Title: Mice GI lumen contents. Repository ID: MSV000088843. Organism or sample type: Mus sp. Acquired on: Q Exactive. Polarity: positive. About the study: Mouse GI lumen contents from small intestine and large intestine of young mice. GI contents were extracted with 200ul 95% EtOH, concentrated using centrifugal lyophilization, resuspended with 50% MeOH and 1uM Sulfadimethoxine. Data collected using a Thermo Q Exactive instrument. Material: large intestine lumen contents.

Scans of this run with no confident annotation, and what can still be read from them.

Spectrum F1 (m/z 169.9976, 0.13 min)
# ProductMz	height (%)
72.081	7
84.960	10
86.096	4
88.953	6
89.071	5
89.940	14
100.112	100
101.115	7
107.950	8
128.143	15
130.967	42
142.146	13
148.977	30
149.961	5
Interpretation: Formula: undetermined. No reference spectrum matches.

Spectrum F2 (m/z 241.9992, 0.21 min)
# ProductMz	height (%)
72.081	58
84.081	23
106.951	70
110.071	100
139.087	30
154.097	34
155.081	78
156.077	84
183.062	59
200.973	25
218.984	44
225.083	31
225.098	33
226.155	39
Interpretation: Formula: undetermined. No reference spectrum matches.

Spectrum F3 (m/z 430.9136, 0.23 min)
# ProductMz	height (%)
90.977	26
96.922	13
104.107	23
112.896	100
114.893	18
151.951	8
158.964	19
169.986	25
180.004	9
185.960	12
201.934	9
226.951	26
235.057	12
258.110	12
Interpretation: Reads as inorganic or metal-containing ion. Confidence 0.80.

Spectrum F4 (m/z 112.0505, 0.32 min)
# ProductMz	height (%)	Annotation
56.965	1
67.054	1
68.050	1
69.045	4	C3H5N2+ (loss of HNCO)
70.029	7	C3H4NO+ (loss of CH2N2)
70.065	3
70.942	1
72.937	4
90.948	1
94.040	1	C4H4N3+ (loss of H2O)
95.024	10	C4H3N2O+ (loss of NH3)
96.008	4
96.081	2
112.051	100	precursor
Interpretation: [M+H]+ of C4H5N3O, probably Cytosine, N=c1ccnc(O)[nH]1. Confidence 0.70.
Ranked candidates for C4H5N3O [M+H]+: Cytosine, N=c1ccnc(O)[nH]1 (70%) | Isocytosine, Nc1nc(=O)cc[nH]1 (4%) | none of these (26%)

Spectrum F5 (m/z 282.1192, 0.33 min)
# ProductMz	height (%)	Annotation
90.948	4
121.065	3
136.076	34	C8H10NO+
150.077	100	C6H8N5+
151.081	6
152.057	61	C5H6N5O+
192.011	6
208.005	11
236.984	6
254.010	15
282.120	6	precursor
Interpretation: Tentative composition C11H16N5O4+. Confidence 0.85.

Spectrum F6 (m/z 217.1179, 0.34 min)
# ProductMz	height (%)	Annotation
56.050	7	C3H6N+
70.066	9	C4H8N+
72.081	13	C4H10N+
74.060	100	C3H8NO+
84.960	13
85.029	11	C4H5O2+
86.096	19	C5H12N+
116.071	24	C5H10NO2+
118.086	29	C5H12NO2+ (loss of C4H5NO2)
129.102	6	C6H13N2O+ (loss of C3H4O3)
173.128	25	C8H17N2O2+ (loss of CO2)
200.077	7
201.124	7
217.118	7	precursor
Interpretation: [M+H]+ of C9H16N2O4; a weak lead is H-thr-pro-oh, CC(O)C(N)C(=O)N1CCCC1C(=O)O or something close to it. Confidence 0.67.
Ranked candidates for C9H16N2O4 [M+H]+: H-thr-pro-oh, CC(O)C(N)C(=O)N1CCCC1C(=O)O (67%) | none of these (33%)

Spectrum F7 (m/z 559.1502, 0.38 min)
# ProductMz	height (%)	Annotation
91.892	10
126.943	8
129.102	8	C6H13N2O+
159.028	100	C5H4N4NaO+
174.039	19
183.858	7
290.086	10	C10H13N5NaO4+
291.051	12
291.069	44
323.854	7
373.174	8
465.262	7
519.465	8
550.504	8
Interpretation: Tentatively Inosine, O=c1nc[nH]c2c1ncn2C1OC(CO)C(O)C1O (C10H12N4O5, [2M+Na]+). Another ion of the same compound would help confirm this. Confidence 0.55.

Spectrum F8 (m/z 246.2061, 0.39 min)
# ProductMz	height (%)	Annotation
62.060	6	C2H8NO+
72.081	15	C4H10N+
73.029	7	C3H5O2+
84.044	7	C4H6NO+
85.029	14	C4H5O2+
86.096	13	C5H12N+
101.071	9
102.091	48	C5H12NO+
118.086	16	C5H12NO2+
146.118	7	C7H16NO2+
183.113	11
224.927	13
229.119	9
246.206	100	precursor
Interpretation: Tentative composition C13H28NO3+. Confidence 0.74.

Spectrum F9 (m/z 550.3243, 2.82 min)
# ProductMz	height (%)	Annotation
72.081	87	C4H10N+
74.060	16	C3H8NO+
86.096	99	C5H12N+
101.071	10	C4H9N2O+
120.081	24	C8H10N+
145.097	100	C6H13N2O2+
166.086	50	C9H12NO2+
173.092	98	C7H13N2O3+
185.165	92	C10H21N2O+
213.160	66	C11H21N2O2+
237.123	16	C12H17N2O3+
296.197	27	C15H26N3O3+
314.207	17	C15H28N3O4+
367.234	20	C18H31N4O4+
Interpretation: C27H44N5O7+; most likely C27H43N5O7 as [M+H]+. No structure assigned. Confidence 0.71.

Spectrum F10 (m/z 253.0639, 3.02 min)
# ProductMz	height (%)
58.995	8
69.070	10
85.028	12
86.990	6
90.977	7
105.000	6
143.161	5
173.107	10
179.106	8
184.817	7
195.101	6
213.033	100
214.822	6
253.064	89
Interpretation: Losses from the precursor: SO3 to 173.107. Tentative formulas, best first: C11H13N2O3S+, score 0.85. The first would be C11H12N2O3S as [M+H]+. If C11H13N2O3S+: assigned ions: 213.033 C8H9N2O3S+, 173.107 C11H13N2+, 105.000 C3H5O2S+, 86.990 C3H3OS+, 85.028 C4H5O2+, 69.070 C5H9+, 58.995 C2H3S+. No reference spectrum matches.

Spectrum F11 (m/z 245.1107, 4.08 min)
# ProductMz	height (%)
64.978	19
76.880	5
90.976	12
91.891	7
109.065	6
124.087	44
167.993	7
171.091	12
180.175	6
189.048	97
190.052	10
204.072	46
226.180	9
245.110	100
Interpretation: Losses from the precursor: C4H8 to 189.048. Low-mass fragments fit 171.091 C11H11N2+, 124.087 C6H10N3+. Formula: undetermined. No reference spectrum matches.

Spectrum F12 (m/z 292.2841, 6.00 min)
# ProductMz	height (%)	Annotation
52.006	6
74.912	6
80.948	10
89.060	70
90.977	16
92.122	7
107.070	100	C4H11O3+
171.104	7
184.889	14
249.102	7
Interpretation: Tentative composition C16H38NO3+. Another ion of the same compound would help confirm this. Confidence 0.88.

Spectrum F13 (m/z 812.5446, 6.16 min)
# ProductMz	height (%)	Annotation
57.070	18	C4H9+
67.055	14	C5H7+
71.086	12	C5H11+
81.070	12	C6H9+
86.096	10	C5H12N+
91.054	13	C7H7+
93.070	13	C7H9+
95.085	17	C7H11+
105.070	8	C8H9+
109.101	13	C8H13+
184.073	100	C5H15NO4P+
185.077	10
341.305	12	C21H41O3+
451.302	9
Interpretation: Likely the lipid PS 38:4 (C44H78NO10P, [M+H]+). This scan alone may not settle the call. Confidence 0.86.

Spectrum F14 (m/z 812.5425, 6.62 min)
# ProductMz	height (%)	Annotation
57.070	10	C4H9+
67.055	11	C5H7+
71.086	8	C5H11+
81.070	11	C6H9+
86.097	6	C5H12N+
91.054	7	C7H7+
91.890	8
95.085	8	C7H11+
184.074	100	C5H15NO4P+
203.179	7	C15H23+
247.198	6
341.305	13	C21H41O3+
726.375	6
775.552	6
Interpretation: Likely the lipid PS 38:4 (C44H78NO10P, [M+H]+). Confidence 0.74.

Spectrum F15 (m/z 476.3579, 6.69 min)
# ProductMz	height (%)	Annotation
57.034	10	C3H5O+
61.029	6	C2H5O2+
70.033	6
90.977	7
91.891	14
117.055	100	C5H9O3+
151.023	6	C4H7O6+
230.997	6
265.252	8
311.211	6
339.289	17	C21H39O3+
360.656	7
381.300	15	C23H41O4+ (loss of C2H9NO3)
390.033	6
Interpretation: Tentative composition C25H50NO7+. Confidence 0.77.
